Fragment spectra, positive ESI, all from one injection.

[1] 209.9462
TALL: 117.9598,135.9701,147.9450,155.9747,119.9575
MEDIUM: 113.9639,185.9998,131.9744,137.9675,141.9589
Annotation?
Likely inorganic or metal-containing ion. Observed at 467 s.

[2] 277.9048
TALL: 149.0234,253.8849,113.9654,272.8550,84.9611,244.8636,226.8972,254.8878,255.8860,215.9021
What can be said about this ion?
Likely inorganic or metal-containing ion. Observed at 472 s.

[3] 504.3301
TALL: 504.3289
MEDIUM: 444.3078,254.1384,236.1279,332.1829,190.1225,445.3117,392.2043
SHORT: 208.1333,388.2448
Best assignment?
Ion formula probably C27H47NNaO6+. Observed at 345 s.

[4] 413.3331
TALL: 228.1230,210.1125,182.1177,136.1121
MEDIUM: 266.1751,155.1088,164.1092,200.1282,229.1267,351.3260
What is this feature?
Fragments with one fitting formula: 136.1121 C9H14N+. Observed at 346 s.

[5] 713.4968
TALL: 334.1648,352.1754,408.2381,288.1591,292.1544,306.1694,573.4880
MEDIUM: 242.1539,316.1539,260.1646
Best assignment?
No confident match or formula. Observed at 351 s.

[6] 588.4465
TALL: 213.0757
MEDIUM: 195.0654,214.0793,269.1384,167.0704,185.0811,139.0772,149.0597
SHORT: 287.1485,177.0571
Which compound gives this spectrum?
Ion C32H62NO8+, likely [M+NH4]+ of C32H58O8; structure open. Observed at 370 s.
Chance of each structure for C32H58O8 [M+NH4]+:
- tris(2-ethylhexyl) 2-acetyloxypropane-1,2,3-tricarboxylate, CCCCC(CC)COC(=O)CC(CC(=O)OCC(CC)CCCC)(OC(C)=O)C(=O)OCC(CC)CCCC (0.27)
- none of these (0.73)
Peak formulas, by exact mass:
- 149.0597 C9H9O2+
- 167.0704 C9H11O3+
- 185.0811 C9H13O4+
- 195.0654 C10H11O4+
- 213.0757 C10H13O5+
- 269.1384 C14H21O5+

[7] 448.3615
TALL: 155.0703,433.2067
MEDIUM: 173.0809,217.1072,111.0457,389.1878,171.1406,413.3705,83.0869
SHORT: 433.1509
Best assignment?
Ion C24H50NO6+, likely [M+NH4]+ of C24H46O6; structure open. Observed at 345 s.
Peak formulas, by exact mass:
- 155.0703 C8H11O3+
- 173.0809 C8H13O4+
- 217.1072 C10H17O5+

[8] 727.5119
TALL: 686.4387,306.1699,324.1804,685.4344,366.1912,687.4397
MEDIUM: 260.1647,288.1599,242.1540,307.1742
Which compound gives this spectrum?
Ion formula probably C40H73NO8P+. The selected precursor is its M+1 isotope peak. Observed at 356 s.

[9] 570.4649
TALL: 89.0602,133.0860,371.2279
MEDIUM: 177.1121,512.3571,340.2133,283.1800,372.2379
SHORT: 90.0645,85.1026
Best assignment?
Fragments with one fitting formula: 133.0860 C6H13O3+, 89.0602 C4H9O2+. Observed at 337 s.

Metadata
Source: Zea mays
MS platform: Q-Exactive
Sample: method: Q-Exactive LC-MS/MS
Title: 3D-Maize I
Accession: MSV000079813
